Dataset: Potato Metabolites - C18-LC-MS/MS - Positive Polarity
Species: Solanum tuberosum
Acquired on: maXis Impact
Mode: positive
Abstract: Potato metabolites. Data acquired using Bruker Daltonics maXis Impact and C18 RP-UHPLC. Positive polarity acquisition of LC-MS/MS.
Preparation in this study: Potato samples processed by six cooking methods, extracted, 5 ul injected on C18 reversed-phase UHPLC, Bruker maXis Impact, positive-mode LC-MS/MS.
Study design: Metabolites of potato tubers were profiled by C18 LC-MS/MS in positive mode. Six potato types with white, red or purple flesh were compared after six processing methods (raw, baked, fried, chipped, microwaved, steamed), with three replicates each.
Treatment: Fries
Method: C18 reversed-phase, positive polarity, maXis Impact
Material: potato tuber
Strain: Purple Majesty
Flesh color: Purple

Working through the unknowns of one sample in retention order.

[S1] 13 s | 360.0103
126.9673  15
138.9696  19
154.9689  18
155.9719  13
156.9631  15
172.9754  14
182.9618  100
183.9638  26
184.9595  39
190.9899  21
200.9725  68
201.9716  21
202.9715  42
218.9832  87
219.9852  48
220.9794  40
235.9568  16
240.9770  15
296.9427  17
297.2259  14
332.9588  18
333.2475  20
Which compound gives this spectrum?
Likely inorganic or metal-containing ion. Estimated probability 0.80.

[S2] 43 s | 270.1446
106.0653  29 <C7H8N+>
123.0870  20
135.0887  18
141.1021  21 <C7H13N2O+>
147.0924  17 <C9H11N2+>
161.1074  26 <C10H13N2+>
163.0883  23
165.1026  27 <C9H13N2O+>
173.1070  25 <C11H13N2+>
179.1161  39
183.1143  26
187.1223  19
191.0815  16 <C10H11N2O2+>
193.0966  20 <C10H13N2O2+>
207.1109  34
209.0930  22
215.1168  27
225.1222  26 <C11H17N2O3+>
235.1077  26 <C12H15N2O3+>
251.1366  32
253.1182  100 <C12H17N2O4+>
270.1433  51 <C12H20N3O4+ (precursor)>
Annotation?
Tentative composition C12H20N3O4+. Estimated probability 0.62.

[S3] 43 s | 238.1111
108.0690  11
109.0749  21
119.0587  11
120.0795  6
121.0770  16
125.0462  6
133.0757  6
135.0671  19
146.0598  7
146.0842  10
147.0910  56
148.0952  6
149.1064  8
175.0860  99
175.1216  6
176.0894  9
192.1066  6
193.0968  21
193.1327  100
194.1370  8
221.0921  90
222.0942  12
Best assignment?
Fragments with one fitting formula: 149.1064 C9H13N2+, 147.0910 C9H11N2+, 133.0757 C8H9N2+.

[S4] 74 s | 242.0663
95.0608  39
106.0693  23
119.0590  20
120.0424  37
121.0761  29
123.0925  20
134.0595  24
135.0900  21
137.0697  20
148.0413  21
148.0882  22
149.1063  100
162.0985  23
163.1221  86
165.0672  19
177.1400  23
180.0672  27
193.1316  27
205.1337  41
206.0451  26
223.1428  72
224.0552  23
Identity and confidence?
Tentative composition C10H12NO6+. Another ion of the same compound would help confirm this. Much of the strong signal is not assigned to this ion.

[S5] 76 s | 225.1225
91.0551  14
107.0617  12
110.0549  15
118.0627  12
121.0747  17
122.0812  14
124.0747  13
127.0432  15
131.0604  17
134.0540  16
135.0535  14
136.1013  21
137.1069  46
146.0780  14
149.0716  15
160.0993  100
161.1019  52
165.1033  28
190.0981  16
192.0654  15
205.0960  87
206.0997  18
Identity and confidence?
Tentative composition C11H17N2O3+.

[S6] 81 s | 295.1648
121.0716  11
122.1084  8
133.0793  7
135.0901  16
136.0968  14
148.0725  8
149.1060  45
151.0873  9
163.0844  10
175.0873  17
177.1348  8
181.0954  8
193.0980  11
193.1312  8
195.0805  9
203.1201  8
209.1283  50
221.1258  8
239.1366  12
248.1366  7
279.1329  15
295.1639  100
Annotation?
Tentative formulas, best first: C15H23N2O4+ (69% of fragment height). Neutral losses: C6H10O4 to 149.1060. Fragments with one fitting formula: 136.0968 C5H14NO3+.

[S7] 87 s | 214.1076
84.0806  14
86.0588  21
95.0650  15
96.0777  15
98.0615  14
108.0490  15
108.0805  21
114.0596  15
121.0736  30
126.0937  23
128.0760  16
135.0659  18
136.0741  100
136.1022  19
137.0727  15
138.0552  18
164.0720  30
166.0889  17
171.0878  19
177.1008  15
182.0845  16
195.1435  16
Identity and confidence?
Likely formula C10H15NO4 ([M+H]+, ion C10H16NO4+).

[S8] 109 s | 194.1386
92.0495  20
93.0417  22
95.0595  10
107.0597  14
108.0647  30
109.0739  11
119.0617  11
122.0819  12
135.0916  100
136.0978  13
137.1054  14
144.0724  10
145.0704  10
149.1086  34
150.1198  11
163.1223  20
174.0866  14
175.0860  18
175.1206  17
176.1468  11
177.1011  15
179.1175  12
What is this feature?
Fragments with one fitting formula: 122.0819 C4H12NO3+, 108.0647 C3H10NO3+, 107.0597 C6H7N2+, 95.0595 C5H7N2+.

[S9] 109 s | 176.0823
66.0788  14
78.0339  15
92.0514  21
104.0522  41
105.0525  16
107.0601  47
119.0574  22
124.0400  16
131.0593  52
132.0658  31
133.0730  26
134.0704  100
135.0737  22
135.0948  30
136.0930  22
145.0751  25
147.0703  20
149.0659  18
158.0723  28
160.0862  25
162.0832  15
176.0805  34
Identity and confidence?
Tentative composition C9H10N3O+. Much of the strong signal is not assigned to this ion.

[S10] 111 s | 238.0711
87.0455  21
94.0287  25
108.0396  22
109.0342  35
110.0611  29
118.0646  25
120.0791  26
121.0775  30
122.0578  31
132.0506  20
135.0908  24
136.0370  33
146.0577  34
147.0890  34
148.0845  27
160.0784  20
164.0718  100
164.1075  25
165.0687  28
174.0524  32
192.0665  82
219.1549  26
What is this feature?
The ion is C11H12NO5+. A better scan would help confirm this. Much of the strong signal is not assigned to this ion.

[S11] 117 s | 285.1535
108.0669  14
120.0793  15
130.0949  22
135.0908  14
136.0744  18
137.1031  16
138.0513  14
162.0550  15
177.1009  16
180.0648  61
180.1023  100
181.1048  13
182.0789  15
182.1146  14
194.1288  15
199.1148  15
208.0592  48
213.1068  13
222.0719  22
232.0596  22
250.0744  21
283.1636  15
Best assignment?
Fragments with one fitting formula: 135.0908 C8H11N2+.

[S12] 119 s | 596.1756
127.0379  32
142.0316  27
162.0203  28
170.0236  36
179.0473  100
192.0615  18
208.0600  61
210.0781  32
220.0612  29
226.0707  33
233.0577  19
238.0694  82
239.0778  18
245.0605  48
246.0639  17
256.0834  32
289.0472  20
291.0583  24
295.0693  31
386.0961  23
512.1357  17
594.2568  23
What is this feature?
Not annotated.

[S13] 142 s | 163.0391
77.0394  9 <C6H5+>
89.0394  100 <C7H5+>
90.0413  20
94.0539  7
107.0501  8
108.0705  9
117.0340  28 <C8H5O+>
118.0380  7
122.0840  7
123.0720  8
127.0051  7
132.0829  13
133.0746  10
135.0438  29 <C8H7O2+>
135.0893  11
144.0788  17
145.0433  7
145.0850  9
147.0931  7
149.0708  7
153.0296  8
163.0369  18 <C9H7O3+ (precursor)>
Which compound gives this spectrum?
Likely formula C9H6O3 ([M+H]+, ion C9H7O3+). Estimated probability 0.73.
Chance of each structure: Caffeic acid, O=C(O)C=Cc1ccc(O)c(O)c1 as [M+H-H2O]+: 0.10; 2-hydroxycyclohepta[b]furan-8-one, O=c1ccccc2cc(O)oc12 as [M+H]+: 0.04; not listed: 0.86

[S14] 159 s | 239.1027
94.0307  22
98.0616  20
103.0567  17
118.0636  37
120.0796  35 <C8H10N+>
123.0892  25
133.0525  19 <C8H7NO+•>
135.0923  21 <C8H11N2+>
142.0496  18 <C6H8NO3+>
146.0590  68 <C9H8NO+>
147.0660  45
148.0758  66 <C9H10NO+>
149.0774  16
150.0893  17
161.1065  30 <C10H13N2+>
163.1146  15
174.0559  26
176.0699  15 <C10H10NO2+>
179.1188  38
191.0316  15
192.0650  100 <C10H10NO3+>
193.1425  15
Identity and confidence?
Likely formula C11H14N2O4 ([M+H]+, ion C11H15N2O4+). Estimated probability 0.82.

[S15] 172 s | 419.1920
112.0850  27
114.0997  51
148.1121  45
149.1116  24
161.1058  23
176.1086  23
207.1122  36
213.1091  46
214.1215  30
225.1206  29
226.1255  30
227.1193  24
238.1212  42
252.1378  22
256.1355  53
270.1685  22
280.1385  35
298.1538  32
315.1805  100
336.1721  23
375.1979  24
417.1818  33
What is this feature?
Fragments with one fitting formula: 148.1121 C10H14N+.

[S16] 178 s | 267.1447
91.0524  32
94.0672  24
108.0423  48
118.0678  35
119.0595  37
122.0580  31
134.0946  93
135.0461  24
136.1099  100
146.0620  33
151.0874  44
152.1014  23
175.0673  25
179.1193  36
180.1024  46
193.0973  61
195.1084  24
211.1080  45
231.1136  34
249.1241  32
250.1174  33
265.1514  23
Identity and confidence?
Neutral losses: NH3 to 250.1174. Fragments with one fitting formula: 119.0595 C7H7N2+.

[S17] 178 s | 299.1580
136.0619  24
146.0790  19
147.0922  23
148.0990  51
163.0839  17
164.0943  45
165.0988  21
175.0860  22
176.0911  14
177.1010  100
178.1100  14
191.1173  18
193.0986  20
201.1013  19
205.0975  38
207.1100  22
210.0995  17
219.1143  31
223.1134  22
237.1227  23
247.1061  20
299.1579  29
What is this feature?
Unassigned.

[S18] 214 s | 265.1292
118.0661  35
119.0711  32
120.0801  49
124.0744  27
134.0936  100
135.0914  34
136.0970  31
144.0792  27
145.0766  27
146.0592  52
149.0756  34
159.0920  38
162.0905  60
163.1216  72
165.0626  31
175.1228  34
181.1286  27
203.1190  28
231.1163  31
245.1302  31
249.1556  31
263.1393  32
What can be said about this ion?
Tentative formulas, best first: C12H17N4O3+ (55% of fragment height). Neutral losses: C6H10O4 to 119.0711. Fragments with one fitting formula: 136.0970 C5H14NO3+, 135.0914 C8H11N2+, 120.0801 C8H10N+. Commonly read as 120.0801 (phenylalanine immonium), though other structures fit.

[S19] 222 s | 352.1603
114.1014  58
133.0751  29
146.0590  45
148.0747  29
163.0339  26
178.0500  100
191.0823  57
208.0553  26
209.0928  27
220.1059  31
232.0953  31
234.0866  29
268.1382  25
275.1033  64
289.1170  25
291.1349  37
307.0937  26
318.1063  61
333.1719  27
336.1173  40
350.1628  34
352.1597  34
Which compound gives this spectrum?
Fragments with one fitting formula: 133.0751 C8H9N2+, 114.1014 C5H12N3+.

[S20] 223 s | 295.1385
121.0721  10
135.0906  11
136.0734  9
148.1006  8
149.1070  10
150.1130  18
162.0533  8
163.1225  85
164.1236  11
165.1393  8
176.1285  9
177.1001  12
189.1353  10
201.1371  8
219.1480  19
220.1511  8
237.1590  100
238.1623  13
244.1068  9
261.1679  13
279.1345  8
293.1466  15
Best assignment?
Fragments with one fitting formula: 163.1225 C10H15N2+, 150.1130 C6H16NO3+, 149.1070 C9H13N2+, 135.0906 C8H11N2+.

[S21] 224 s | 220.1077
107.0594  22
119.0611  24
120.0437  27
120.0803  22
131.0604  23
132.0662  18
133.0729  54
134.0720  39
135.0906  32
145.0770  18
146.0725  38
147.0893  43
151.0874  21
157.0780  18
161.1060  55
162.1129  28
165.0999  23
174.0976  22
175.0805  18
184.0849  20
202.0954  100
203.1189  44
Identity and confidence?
Likely formula C11H13N3O2 ([M+H]+, ion C11H14N3O2+).

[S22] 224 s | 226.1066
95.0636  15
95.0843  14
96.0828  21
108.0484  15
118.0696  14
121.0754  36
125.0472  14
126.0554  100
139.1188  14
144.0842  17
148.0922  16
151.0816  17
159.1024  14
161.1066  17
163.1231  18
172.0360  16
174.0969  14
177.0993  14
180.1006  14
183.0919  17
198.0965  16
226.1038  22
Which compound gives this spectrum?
Likely formula C11H15NO4 ([M+H]+, ion C11H16NO4+). Much of the strong signal is not assigned to this ion.
